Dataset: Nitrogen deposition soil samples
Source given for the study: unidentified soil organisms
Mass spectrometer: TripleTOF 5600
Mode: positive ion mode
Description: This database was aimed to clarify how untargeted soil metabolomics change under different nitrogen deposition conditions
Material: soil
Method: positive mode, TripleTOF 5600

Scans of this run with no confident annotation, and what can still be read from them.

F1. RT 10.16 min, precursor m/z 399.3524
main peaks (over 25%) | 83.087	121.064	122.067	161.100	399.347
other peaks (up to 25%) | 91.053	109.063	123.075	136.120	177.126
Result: Low-mass fragments fit 83.087 C6H11+.

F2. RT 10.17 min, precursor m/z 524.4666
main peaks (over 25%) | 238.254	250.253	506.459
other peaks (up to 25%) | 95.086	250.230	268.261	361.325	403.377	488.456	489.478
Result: A weak lead: Cer 32:2;O3, C32H61NO4, [M+H]+. Confidence 0.53.
Peak formulas, by exact mass: 95.086 C7H11+; 238.254 C16H32N+; 250.253 C17H32N+; 403.377 C24H51O4+; 506.459 C32H60NO3+ (loss of H2O)

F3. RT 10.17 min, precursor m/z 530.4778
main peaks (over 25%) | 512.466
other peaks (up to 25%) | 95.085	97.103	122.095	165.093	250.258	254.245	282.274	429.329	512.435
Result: Tentative composition C31H64NO5+. A better scan would help confirm this. Confidence 0.77.
Peak formulas, by exact mass: 512.466 C31H62NO4+ (loss of H2O)

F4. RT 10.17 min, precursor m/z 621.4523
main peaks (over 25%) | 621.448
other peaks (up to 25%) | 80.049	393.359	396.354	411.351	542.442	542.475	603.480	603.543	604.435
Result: Tentative composition C38H62NaO5+. This ion alone may not settle the call.

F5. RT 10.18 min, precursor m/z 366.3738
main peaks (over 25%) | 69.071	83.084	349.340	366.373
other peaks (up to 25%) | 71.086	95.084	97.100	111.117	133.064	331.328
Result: The ion is C24H48NO+.

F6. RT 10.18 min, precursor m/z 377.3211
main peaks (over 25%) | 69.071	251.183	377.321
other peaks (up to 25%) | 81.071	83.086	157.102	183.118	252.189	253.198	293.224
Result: The ion is C28H41+. A better scan would help confirm this.

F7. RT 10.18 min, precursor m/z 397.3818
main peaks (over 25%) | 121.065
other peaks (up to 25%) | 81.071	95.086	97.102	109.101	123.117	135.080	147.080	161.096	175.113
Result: Low-mass fragments fit 109.101 C8H13+, 95.086 C7H11+, 81.071 C6H9+.

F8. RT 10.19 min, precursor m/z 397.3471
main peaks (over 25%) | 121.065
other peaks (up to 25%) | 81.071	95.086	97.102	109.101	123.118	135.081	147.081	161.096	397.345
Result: Ion C28H45O+, likely [M+H]+ of C28H44O; structure open. Confidence 0.75.
Chance of each structure for C28H44O [M+H]+: CC(C)C(C)CCC(C)C1CCC2C3CCC4=CC(=O)C=CC4(C)C3CCC12C (in silico): 0.10; CCC(CCC(C)C1CCC2C1CCC1C2CCC2=CC(=O)C=CC21C)C(C)C: 0.06; none of these: 0.84
Peak formulas, by exact mass: 81.071 C6H9+; 95.086 C7H11+; 109.101 C8H13+; 121.065 C8H9O+; 123.118 C9H15+; 135.081 C9H11O+; 147.081 C10H11O+; 161.096 C11H13O+; 397.345 C28H45O+ precursor

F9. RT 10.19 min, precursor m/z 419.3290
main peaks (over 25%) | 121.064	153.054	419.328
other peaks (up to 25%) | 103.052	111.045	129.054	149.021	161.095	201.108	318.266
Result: Tentative composition C28H44NaO+. This ion alone may not settle the call.

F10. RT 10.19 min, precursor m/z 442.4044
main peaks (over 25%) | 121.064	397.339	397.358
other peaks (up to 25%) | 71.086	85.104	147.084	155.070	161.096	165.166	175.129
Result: Tentative composition C30H52NO+. Much of the strong signal is not assigned to this ion.

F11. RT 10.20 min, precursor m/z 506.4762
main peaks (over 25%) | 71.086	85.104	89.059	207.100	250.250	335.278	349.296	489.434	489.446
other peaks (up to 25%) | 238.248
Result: Low-mass fragments fit 89.059 C4H9O2+, 71.086 C5H11+. Commonly read as 89.059 (polyethylene glycol unit), though other structures fit.

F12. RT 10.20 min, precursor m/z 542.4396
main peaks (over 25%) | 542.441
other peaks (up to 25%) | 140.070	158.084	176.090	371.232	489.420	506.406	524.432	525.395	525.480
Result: Tentative composition C31H60NO6+. Confidence 0.57.
Peak formulas, by exact mass: 140.070 C7H10NO2+; 489.420 C31H55NO3+•; 524.432 C31H58NO5+ (loss of H2O); 542.441 C31H60NO6+ precursor

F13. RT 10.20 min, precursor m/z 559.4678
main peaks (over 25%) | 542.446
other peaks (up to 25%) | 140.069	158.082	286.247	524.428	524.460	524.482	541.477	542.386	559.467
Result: Formula candidates: C31H63N2O6+ 0.27.

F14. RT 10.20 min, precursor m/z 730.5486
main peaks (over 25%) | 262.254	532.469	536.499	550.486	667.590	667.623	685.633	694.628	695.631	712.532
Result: Tentative composition C40H76NO10+.

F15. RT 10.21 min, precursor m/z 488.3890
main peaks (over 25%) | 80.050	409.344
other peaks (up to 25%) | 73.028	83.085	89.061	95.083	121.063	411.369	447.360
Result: Tentative composition C34H50NO+. A better scan would help confirm this. Confidence 0.70.
Peak formulas, by exact mass: 80.050 C5H6N+; 83.085 C6H11+; 447.360 C32H47O+ (loss of C2H3N)

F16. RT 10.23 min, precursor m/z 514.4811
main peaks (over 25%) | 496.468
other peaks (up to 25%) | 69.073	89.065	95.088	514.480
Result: Tentative composition C31H64NO4+. A better scan would help confirm this.

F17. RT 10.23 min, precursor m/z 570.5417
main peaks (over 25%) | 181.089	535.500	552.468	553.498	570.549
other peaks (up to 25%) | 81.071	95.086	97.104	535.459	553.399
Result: Low-mass fragments fit 95.086 C7H11+.

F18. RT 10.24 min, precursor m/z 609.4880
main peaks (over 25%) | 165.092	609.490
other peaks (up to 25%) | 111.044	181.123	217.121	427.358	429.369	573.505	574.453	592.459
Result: Mass differences fit H2O + NH3 to 574.453. Formula candidates: C32H69N2O6S+ 0.58. The first would be C32H65NO6S as [M+NH4]+. Under C32H69N2O6S+: assigned ions: 592.459 C32H66NO6S+, 574.453 C32H64NO5S+, 429.369 C24H49N2O4+, 217.121 C14H17O2+, 181.123 C11H17O2+, 165.092 C10H13O2+, 111.044 C6H7O2+.

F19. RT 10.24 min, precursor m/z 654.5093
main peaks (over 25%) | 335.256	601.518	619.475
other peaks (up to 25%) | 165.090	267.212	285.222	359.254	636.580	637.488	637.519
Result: Tentative composition C41H68NO5+. A better scan would help confirm this.

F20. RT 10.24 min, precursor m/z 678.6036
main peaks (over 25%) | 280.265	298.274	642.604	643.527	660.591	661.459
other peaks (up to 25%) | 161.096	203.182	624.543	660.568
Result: A weak lead: Cer 42:3;O4, C42H79NO5, [M+H]+. Confidence 0.52.
Peak formulas, by exact mass: 161.096 C11H13O+; 280.265 C18H34NO+; 298.274 C18H36NO2+; 660.568 C42H76O5+•; 660.591 C42H78NO4+ (loss of H2O)

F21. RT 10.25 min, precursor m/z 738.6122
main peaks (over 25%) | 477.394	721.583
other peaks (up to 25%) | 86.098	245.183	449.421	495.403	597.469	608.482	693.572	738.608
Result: Ion C41H80N5O6+, likely [M+NH4]+ of C41H76N4O6; structure open. A better scan would help confirm this. Confidence 0.70.
Chance of each structure for C41H76N4O6 [M+NH4]+: CC(C)CCCCCCCCCCCC1CC(=O)NC(CC(C)C)C(=O)NC(CC(C)C)C(=O)NC(CC(C)C)C(=O)NC(CC(C)C)C(=O)O1 (in silico): 0.05; CCCCCCCCCCCCCCC1CC(=O)NC(CC(C)C)C(=O)NC(CC(C)C)C(=O)NC(CC(C)C)C(=O)NC(CC(C)C)C(=O)O1 (in silico): 0.05; none of these: 0.90
Peak formulas, by exact mass: 449.421 C27H53N4O+; 477.394 C30H53O4+; 495.403 C30H55O5+; 597.469 C33H63N3O6+•; 721.583 C41H77N4O6+ (loss of NH3); 738.608 C41H80N5O6+ precursor

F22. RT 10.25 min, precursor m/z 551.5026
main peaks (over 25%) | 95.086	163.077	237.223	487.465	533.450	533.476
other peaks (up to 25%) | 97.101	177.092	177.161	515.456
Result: Tentative composition C35H67O4+. A better scan would help confirm this.

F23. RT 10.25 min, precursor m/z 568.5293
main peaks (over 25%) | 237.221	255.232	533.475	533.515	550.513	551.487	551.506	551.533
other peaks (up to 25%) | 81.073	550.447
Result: The ion is C35H70NO4+.

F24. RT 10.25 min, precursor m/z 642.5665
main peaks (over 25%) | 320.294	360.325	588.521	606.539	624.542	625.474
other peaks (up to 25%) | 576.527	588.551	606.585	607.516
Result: Tentative composition C38H76NO6+.

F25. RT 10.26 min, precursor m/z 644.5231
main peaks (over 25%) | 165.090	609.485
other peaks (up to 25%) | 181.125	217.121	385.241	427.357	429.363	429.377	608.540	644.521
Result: Ion C40H70NO5+, likely [M+NH4]+ of C40H66O5; structure open. Class: Prenol lipids. Confidence 0.84.
Peak formulas, by exact mass: 427.357 C29H47O2+; 609.485 C40H65O4+ (loss of H2O + NH3); 644.521 C40H70NO5+ precursor

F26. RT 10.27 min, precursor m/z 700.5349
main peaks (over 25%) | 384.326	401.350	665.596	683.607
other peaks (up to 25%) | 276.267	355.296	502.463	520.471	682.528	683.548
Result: Tentative composition C39H74NO9+. Much of the strong signal is not assigned to this ion.

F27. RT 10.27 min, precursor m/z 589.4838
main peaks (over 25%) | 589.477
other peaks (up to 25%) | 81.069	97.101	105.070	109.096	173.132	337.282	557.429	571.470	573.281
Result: Low-mass fragments fit 173.132 C13H17+, 105.070 C8H9+, 97.101 C7H13+.

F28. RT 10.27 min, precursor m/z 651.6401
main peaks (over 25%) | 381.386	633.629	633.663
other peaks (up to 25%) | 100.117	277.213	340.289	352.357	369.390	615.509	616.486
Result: Ion C41H83N2O3+, likely [M+H]+ of C41H82N2O3; structure open. Class: Fatty Acyls. A better scan would help confirm this. Confidence 0.89.
Peak formulas, by exact mass: 352.357 C23H46NO+; 381.386 C24H49N2O+; 633.629 C41H81N2O2+ (loss of H2O)

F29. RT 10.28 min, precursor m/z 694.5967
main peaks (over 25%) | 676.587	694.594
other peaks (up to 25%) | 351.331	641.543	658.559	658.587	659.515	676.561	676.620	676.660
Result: Tentative composition C42H80NO6+.

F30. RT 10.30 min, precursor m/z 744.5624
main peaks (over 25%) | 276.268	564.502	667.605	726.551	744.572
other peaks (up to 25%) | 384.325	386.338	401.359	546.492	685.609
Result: Ion C41H78NO10+, likely [M+H]+ of C41H77NO10; structure open. Confidence 0.86.
Peak formulas, by exact mass: 276.268 C19H34N+; 384.325 C26H42NO+; 546.492 C35H64NO3+; 564.502 C35H66NO4+; 726.551 C41H76NO9+ (loss of H2O); 744.572 C41H78NO10+ precursor
